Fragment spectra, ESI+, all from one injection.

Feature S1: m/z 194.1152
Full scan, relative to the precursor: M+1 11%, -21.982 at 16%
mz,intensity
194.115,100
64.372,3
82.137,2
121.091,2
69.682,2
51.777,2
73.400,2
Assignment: Ion formula probably C9H17NNaO2+. A better scan would help confirm this. It comes off at 0.2 min.

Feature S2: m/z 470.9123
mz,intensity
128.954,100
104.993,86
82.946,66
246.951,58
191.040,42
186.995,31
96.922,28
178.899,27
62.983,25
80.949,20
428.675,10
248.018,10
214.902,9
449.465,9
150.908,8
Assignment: Reads as inorganic or metal-containing ion. Estimated probability 0.80. The spectrum may be mixed. It comes off at 0.2 min.

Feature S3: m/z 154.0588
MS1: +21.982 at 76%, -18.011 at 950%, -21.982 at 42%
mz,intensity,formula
136.048,100,C4H7N3NaO+ (H2O lost)
72.082,6,
84.081,6,
111.092,5,
Assignment: C4H9N3NaO2+; most likely C4H9N3O2 as [M+Na]+. No structure assigned. Estimated probability 0.86. It comes off at 0.2 min.
Ranked candidates for C4H9N3O2 [M+Na]+: Creatine, CN(CC(=O)O)C(=N)N: 0.30 | 2-carbamimidamidopropanoic acid, CC(NC(=N)N)C(=O)O: 0.08 | none of these: 0.62

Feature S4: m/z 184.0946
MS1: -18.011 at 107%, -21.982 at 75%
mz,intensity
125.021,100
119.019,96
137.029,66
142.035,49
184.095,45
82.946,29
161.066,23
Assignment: [M+Na]+ of C7H15NO3, probably Carnitine, C[N+](C)(C)CC(O)CC(=O)O. Some main peaks are unassigned, so the spectrum may be mixed. It comes off at 0.2 min.

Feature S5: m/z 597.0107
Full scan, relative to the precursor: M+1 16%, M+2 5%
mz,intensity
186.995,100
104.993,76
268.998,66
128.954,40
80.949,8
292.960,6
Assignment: Likely salt cluster ion: C14H21O14Na8+. Estimated probability 0.80. It comes off at 0.2 min.

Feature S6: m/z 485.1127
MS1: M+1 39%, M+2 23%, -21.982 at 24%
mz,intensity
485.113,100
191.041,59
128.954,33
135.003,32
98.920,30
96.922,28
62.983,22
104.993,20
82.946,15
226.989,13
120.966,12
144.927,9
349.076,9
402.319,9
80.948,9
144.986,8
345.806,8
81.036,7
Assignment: Ion formula probably C23H21F3N2NaO3S+. Another ion of the same compound would help confirm this. It comes off at 0.2 min.

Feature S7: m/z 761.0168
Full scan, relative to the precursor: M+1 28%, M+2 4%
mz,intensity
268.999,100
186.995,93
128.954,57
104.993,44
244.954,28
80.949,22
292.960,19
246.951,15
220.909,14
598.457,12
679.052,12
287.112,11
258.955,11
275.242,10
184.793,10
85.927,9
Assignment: Likely salt cluster ion: C18H27O18Na10+. Estimated probability 0.58. It comes off at 0.2 min.

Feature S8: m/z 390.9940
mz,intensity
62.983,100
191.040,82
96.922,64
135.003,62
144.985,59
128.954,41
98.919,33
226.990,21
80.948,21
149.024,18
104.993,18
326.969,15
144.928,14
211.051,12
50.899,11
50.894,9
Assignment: Reads as inorganic or metal-containing ion. Estimated probability 0.80. The spectrum may be mixed. It comes off at 0.3 min.

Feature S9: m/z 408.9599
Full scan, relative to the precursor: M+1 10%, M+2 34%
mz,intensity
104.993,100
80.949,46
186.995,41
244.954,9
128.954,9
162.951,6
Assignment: Likely salt cluster ion: C8H12O8ClNa6+. Estimated probability 0.95. It comes off at 0.3 min.

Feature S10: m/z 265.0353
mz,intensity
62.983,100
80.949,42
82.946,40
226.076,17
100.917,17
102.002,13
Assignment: Reads as inorganic or metal-containing ion. Estimated probability 0.80. The spectrum may be mixed. It comes off at 0.3 min.

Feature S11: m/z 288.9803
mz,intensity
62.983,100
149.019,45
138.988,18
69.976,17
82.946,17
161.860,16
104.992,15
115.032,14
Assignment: Reads as inorganic or metal-containing ion. A better scan would help confirm this. Estimated probability 0.78. The spectrum may be mixed. It comes off at 0.3 min.

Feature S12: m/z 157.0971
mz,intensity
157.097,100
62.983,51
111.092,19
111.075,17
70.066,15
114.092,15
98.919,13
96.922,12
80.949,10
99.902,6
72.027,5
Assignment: C7H13N2O2+; most likely C7H12N2O2 as [M+H]+. No structure assigned. The spectrum may be mixed. It comes off at 0.3 min.

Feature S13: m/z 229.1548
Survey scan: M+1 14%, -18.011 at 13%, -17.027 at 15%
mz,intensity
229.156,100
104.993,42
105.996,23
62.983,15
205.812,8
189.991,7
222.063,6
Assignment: Ion formula probably C11H21N2O3+. A better scan would help confirm this. It comes off at 0.3 min.

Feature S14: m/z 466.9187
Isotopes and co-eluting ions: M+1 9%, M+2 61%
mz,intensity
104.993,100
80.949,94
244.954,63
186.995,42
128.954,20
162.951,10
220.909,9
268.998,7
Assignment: Likely salt cluster ion: C8H12O8Cl2Na7+. Estimated probability 0.94. It comes off at 0.3 min.

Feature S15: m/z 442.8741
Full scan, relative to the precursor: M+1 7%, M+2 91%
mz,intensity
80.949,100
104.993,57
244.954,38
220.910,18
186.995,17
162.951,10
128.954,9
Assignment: Reads as inorganic or metal-containing ion. Estimated probability 0.80. It comes off at 0.3 min.

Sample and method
Sample origin: Homo sapiens
Acquired on: Thermo Scientific Q Exactive Orbitrap
Study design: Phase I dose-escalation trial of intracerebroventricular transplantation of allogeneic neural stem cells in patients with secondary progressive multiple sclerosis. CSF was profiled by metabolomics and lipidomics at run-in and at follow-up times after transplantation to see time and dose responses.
Method: lipidomics positive mode
Material: cerebrospinal fluid
Treatment: intracerebroventricular transplantation of allogeneic neural stem cells
Time: run-in end (before transplantation)
Clinical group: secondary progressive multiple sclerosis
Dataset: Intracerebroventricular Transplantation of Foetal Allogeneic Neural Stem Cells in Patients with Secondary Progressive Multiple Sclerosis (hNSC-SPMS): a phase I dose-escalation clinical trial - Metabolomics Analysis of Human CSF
